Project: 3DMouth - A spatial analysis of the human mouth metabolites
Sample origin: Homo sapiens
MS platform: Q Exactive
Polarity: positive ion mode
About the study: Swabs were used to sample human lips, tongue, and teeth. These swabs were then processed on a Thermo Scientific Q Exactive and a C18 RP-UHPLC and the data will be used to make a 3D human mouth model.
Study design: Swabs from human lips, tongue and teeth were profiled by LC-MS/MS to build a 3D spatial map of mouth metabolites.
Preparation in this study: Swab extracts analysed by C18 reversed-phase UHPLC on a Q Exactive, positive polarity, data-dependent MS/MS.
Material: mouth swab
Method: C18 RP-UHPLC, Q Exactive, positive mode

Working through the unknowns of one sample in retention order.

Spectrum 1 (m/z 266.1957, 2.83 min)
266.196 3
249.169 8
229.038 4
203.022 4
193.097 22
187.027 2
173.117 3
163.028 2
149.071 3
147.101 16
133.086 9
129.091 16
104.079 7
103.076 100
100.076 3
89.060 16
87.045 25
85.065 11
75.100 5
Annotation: Tentative composition C12H28NO5+. Confidence 0.55.
Peak assignments: 266.196 C12H28NO5+ precursor | 249.169 C12H25O5+ | 147.101 C7H15O3+ | 133.086 C6H13O3+ | 129.091 C7H13O2+ | 103.076 C5H11O2+ | 89.060 C4H9O2+ | 87.045 C4H7O2+ | 85.065 C5H9O+
Chance of each structure for C12H24O5 [M+NH4]+: 3-[2-[2-[2-(2-methoxyethoxy)ethoxy]ethoxy]ethoxy]prop-1-ene, C=CCOCCOCCOCCOCCOC, p=0.28 | something else, p=0.72

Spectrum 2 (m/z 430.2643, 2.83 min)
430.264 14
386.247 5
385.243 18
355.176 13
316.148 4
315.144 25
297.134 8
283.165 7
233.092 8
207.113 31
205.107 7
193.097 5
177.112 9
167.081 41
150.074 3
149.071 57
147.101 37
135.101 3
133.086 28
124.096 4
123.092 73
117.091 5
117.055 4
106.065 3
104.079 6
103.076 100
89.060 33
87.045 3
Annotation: Tentative composition C18H40NO10+. A better scan would help confirm this. Confidence 0.90.
Peak assignments: 430.264 C18H40NO10+ precursor | 385.243 C17H37O9+ | 205.107 C9H17O5+ | 177.112 C8H17O4+ | 147.101 C7H15O3+ | 133.086 C6H13O3+ | 117.091 C6H13O2+ | 117.055 C5H9O3+ | 103.076 C5H11O2+ | 89.060 C4H9O2+

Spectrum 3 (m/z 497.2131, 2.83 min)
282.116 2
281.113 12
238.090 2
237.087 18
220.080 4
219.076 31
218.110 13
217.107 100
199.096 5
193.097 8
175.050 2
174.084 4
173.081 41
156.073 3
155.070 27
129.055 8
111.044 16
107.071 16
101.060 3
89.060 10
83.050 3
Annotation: Reads as magnesium adduct ion (MgC17H37N4O9S+). A better scan would help confirm this. Confidence 0.80.
